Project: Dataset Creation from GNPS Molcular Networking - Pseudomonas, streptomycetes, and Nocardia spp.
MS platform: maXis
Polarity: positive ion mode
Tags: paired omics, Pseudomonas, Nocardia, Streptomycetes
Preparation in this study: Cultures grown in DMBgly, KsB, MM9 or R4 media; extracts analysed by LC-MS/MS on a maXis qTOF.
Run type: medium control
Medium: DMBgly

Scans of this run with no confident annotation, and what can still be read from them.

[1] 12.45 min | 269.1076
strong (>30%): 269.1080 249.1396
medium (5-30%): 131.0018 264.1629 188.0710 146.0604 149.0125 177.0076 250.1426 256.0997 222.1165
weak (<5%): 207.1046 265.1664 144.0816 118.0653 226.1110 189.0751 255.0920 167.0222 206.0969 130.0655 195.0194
Low-mass fragments fit 144.0816 C10H10N+, 118.0653 C8H8N+.

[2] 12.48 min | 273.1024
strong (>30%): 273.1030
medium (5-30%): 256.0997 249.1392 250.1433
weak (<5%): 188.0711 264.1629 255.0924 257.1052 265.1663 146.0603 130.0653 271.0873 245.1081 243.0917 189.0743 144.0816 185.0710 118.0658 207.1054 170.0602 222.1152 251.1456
Likely formula C18H12N2O ([M+H]+, ion C18H13N2O+).

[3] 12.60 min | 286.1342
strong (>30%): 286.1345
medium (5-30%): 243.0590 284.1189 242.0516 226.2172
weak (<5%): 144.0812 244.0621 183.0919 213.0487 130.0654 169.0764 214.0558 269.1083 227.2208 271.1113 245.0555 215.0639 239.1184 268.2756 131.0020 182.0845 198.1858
Likely formula C19H15N3 ([M+H]+, ion C19H16N3+).

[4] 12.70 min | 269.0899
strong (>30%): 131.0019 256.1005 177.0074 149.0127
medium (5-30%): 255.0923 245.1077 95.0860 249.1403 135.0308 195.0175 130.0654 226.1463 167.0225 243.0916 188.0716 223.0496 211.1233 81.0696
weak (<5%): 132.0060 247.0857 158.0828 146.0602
Low-mass fragments fit 130.0654 C9H8N+, 95.0860 C7H11+, 81.0696 C6H9+.

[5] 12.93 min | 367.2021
strong (>30%): 252.1029 [C16H14NO2+] 268.1343 [C17H18NO2+ (loss of C5H9NO)] 367.2032 [C22H27N2O3+ (precursor)] 309.1607 [C19H21N2O2+ (loss of C3H6O)]
medium (5-30%): 253.1070 269.1368 232.1342 [C14H18NO2+] 310.1451 [C19H20NO3+ (loss of C3H7N)] 267.1143 [C16H15N2O2+] 308.1292 [C19H18NO3+ (loss of C3H9N)] 216.1025 [C13H14NO2+] 260.1294 [C15H18NO3+] 292.1349 [C19H18NO2+ (loss of C3H9NO)] 188.0714 [C11H10NO2+] 264.1391 [C18H18NO+] 226.0869 [C14H12NO2+] 130.0653 [C9H8N+] 310.1640 175.0763 [C11H11O2+] 311.1466 94.0649 [C6H8N+] 224.1068 [C15H14NO+]
Likely formula C22H26N2O3 ([M+H]+, ion C22H27N2O3+).

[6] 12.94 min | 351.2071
strong (>30%): 308.1530 [C19H20N2O2+•] 351.2074 [C22H27N2O2+ (precursor)] 288.1967 251.1184 [C16H15N2O+] 293.1662 [C19H21N2O+ (loss of C3H6O)] 294.1731 [C19H22N2O+•]
medium (5-30%): 265.1341 [C17H17N2O+ (loss of C5H10O)] 309.1569 308.1897 [C20H24N2O+•] 266.1419 [C17H18N2O+•] 291.1498 [C19H19N2O+ (loss of C3H8O)] 252.1245 287.2124 293.1298 [C18H17N2O2+ (loss of C4H10)] 223.0501 [C13H7N2O2+] 309.1929 289.2013 267.1486 250.1105 310.1667 277.1346 [C18H17N2O+ (loss of C4H10O)] 336.1843
Tentative composition C22H27N2O2+.

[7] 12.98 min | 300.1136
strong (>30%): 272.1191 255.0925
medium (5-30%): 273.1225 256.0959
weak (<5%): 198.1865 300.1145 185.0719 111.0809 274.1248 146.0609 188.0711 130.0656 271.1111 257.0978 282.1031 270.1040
Candidate ion formulas, none certain: C19H14N3O+, score 0.87. The first would be C19H13N3O as [M+H]+. Assuming C19H14N3O+: main product ions: 272.1191 C18H14N3+, 255.0925 C18H11N2+. Mass differences fit CO to 272.1191, CH3NO to 255.0925.

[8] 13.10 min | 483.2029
strong (>30%): 188.0712 [C11H10NO2+] 296.1404 [C17H18N3O2+] 109.0763 [C6H9N2+]
medium (5-30%): 281.1293 [C17H17N2O2+] 297.1437 146.0607 [C9H8NO+] 189.0747 483.2029 [C28H27N4O4+ (precursor)] 130.0650 [C9H8N+] 144.0818 [C10H10N+]
weak (<5%): 215.0833 296.1186 [C20H14N3+] 94.0654 [C6H8N+] 313.0806 110.0794 152.0714 [C8H10NO2+] 300.1338 229.0979 354.1449 298.1608 282.1320 144.0454
Tentative composition C28H27N4O4+.
Possible structures for C28H26N4O4 [M+H]+ (probability): 0.10 O=C(O)C(Cc1c[nH]c2ccccc12)Nc1ccc(NC(Cc2c[nH]c3ccccc23)C(=O)O)cc1; 0.90 something else

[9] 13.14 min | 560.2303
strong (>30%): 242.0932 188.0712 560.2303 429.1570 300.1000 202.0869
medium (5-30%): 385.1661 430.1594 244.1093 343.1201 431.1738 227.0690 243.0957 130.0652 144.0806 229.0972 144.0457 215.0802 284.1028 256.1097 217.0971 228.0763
Low-mass fragments fit 144.0806 C10H10N+, 130.0652 C9H8N+.

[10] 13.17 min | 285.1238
strong (>30%): 131.0020 226.2172 130.0653 [C9H8N+] 285.1228 [C16H17N2O3+ (precursor)] 138.0914 [C8H12NO+] 188.0703 [C11H10NO2+ (loss of C5H7NO)] 184.1700 96.0445 [C5H6NO+] 151.0074 144.0817 [C10H10N+] 198.1853 118.0652 [C8H8N+] 193.9976 149.0121 239.1188 [C15H15N2O+ (loss of CH2O2)] 146.0592 110.0962 [C7H12N+] 183.0911 [C12H11N2+]
medium (5-30%): 256.0997 212.1083 [C14H14NO+ (loss of C2H3NO2)] 200.0709 [C12H10NO2+ (loss of C4H7NO)] 194.0797
Tentative composition C16H17N2O3+.
Possible structures for C16H16N2O3 [M+H]+ (probability): 0.05 3-(1H-indol-3-yl)-2-(pent-4-ynoylamino)propanoic acid, C#CCCC(=O)NC(Cc1c[nH]c2ccccc12)C(=O)O; 0.04 CC12CCC(=O)N1C(C(=O)O)Cc1c2[nH]c2ccccc12; 0.03 O=C(O)C(Cc1c[nH]c2ccccc12)NCc1ccco1; 0.88 something else

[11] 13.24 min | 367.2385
strong (>30%): 265.1343 [C17H17N2O+] 293.1658 [C19H21N2O+ (loss of C4H10O)] 222.1159 [C15H14N2+•]
medium (5-30%): 266.1377 223.1227 [C15H15N2+] 325.1922 [C20H25N2O2+ (loss of C3H6)] 294.1689 367.2393 [C23H31N2O2+ (precursor)]
weak (<5%): 275.1552 250.1106 250.1469 307.1815 221.1077 326.1956 224.1263 267.1404 264.1627 249.1039 197.0789 249.1395
Tentative composition C23H31N2O2+.

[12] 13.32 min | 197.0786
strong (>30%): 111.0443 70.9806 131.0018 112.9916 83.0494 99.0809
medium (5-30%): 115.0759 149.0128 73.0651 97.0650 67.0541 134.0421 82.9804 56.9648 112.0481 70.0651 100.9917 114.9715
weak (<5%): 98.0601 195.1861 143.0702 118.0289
Low-mass fragments fit 115.0759 C6H11O2+, 99.0809 C6H11O+, 97.0650 C6H9O+, 83.0494 C5H7O+, 73.0651 C4H9O+, 67.0541 C5H7+.

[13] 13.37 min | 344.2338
strong (>30%): 344.2343 [C20H30N3O2+ (precursor)] 157.1704 [C9H21N2+]
medium (5-30%): 213.1604 [C11H21N2O2+] 298.2290 [C19H28N3+ (loss of CH2O2)] 188.0712 [C11H10NO2+] 215.1763 [C11H23N2O2+] 128.1438 [C8H18N+] 146.0605 [C9H8NO+]
weak (<5%): 299.2325 158.1734 130.0658 [C9H8N+] 189.0752 214.1644 101.1078 [C5H13N2+] 144.0811 [C10H10N+] 130.1593 [C8H20N+] 269.0294 216.1789 288.1715 251.0181 285.1027 129.1477
Likely formula C20H29N3O2 ([M+H]+, ion C20H30N3O2+).

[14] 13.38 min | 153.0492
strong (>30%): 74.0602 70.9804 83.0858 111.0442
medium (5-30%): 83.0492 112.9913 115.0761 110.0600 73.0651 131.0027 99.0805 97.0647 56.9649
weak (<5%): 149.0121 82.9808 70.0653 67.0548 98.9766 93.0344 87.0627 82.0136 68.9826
Low-mass fragments fit 74.0602 C3H8NO+.

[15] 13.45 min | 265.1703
strong (>30%): 265.1708 [C18H21N2+ (precursor)]
medium (5-30%): 236.1311 [C16H16N2+•] 235.1238 [C16H15N2+ (loss of C2H6)] 190.0865
weak (<5%): 131.0020 207.0926 [C14H11N2+ (loss of C4H10)] 172.0753 221.1082 [C15H13N2+ (loss of C3H8)] 149.0126 237.1364 208.0980 208.1113 177.0077 188.1069 144.0807 [C10H10N+] 130.0658 [C9H8N+] 206.0836 223.1236 [C15H15N2+ (loss of C3H6)] 111.0815 146.0611 173.0803 120.0454
Tentative composition C18H21N2+.
